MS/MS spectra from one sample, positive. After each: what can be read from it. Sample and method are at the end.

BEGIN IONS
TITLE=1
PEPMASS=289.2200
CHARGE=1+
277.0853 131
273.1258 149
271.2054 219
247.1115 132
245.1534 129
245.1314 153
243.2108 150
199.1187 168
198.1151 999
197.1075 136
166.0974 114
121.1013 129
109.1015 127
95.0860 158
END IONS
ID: Unassigned. tR 320 s.

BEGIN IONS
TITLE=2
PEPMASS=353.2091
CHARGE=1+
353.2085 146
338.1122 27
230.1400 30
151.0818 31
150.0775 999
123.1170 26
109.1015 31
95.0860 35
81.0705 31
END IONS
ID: Not annotated. tR 321 s.

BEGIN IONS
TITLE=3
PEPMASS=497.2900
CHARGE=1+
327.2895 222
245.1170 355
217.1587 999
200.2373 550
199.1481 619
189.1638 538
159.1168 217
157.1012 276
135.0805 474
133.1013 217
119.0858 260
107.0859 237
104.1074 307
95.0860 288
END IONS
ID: Tentative composition C30H41O6+. The call may need more than this one scan. tR 321 s.
Peak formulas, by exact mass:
95.0860 C7H11+
107.0859 C8H11+
119.0858 C9H11+
135.0805 C9H11O+
157.1012 C12H13+
159.1168 C12H15+
189.1638 C14H21+
199.1481 C15H19+
217.1587 C15H21O+
245.1170 C15H17O3+

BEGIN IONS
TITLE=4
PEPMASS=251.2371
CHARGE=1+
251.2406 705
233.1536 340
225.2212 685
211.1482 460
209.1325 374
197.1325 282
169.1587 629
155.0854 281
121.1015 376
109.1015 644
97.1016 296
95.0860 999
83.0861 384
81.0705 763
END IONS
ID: Candidate ion formulas, none certain: C17H31O+, score 0.58. Assuming C17H31O+: assigned ions: 225.2212 C15H29O+, 169.1587 C11H21O+, 109.1015 C8H13+, 97.1016 C7H13+, 95.0860 C7H11+, 83.0861 C6H11+, 81.0705 C6H9+. tR 324 s.

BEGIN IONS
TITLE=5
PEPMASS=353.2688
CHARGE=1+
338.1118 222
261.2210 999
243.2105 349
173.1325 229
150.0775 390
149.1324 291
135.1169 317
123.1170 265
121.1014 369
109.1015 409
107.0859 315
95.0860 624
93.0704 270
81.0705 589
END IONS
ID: Tentatively the lipid MG 18:3 (C21H36O4, [M+H]+). tR 324 s.
Peak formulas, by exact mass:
81.0705 C6H9+
93.0704 C7H9+
95.0860 C7H11+
107.0859 C8H11+
109.1015 C8H13+
123.1170 C9H15+
135.1169 C10H15+
149.1324 C11H17+
173.1325 C13H17+
243.2105 C18H27+
261.2210 C18H29O+ (loss of C3H8O3)

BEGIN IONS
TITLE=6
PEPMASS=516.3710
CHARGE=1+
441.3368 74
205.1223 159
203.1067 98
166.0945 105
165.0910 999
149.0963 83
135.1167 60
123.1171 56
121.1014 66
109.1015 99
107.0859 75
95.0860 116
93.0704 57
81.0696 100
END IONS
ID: Fragments with one fitting formula: 135.1167 C10H15+, 123.1171 C9H15+, 109.1015 C8H13+, 107.0859 C8H11+, 95.0860 C7H11+, 93.0704 C7H9+, 81.0696 C6H9+. Candidate ion formulas, none certain: C31H50NO5+, score 0.28. tR 326 s.

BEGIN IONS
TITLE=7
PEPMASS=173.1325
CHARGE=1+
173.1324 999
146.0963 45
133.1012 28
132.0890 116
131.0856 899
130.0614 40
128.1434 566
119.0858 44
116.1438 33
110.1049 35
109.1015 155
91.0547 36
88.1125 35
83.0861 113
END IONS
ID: Tentative composition C13H17+. tR 326 s.
Peak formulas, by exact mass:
83.0861 C6H11+ (loss of C7H6)
91.0547 C7H7+ (loss of C6H10)
109.1015 C8H13+ (loss of C5H4)
119.0858 C9H11+ (loss of C4H6)
131.0856 C10H11+ (loss of C3H6)
173.1324 C13H17+ precursor

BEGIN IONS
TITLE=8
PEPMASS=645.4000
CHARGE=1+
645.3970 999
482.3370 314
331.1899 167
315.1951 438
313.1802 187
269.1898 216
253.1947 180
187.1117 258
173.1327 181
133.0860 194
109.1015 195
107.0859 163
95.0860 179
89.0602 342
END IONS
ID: Fragments with one fitting formula: 173.1327 C13H17+, 109.1015 C8H13+, 107.0859 C8H11+, 95.0860 C7H11+, 89.0602 C4H9O2+. Commonly read as 89.0602 (polyethylene glycol unit), though other structures fit. Candidate ion formulas, none certain: C37H57O9+, score 0.23. tR 327 s.

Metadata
Species named by the depositors: Homo sapiens
Acquired on: Q Exactive
Preparation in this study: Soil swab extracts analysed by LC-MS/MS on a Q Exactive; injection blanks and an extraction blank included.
Time: 0 days since placement
Setting: pine forest
Health: pre rupture
Treatment: corpse decomposition
Material: soil beneath corpse left hip
Dataset: Soil from Forensics Body Decomposition Project
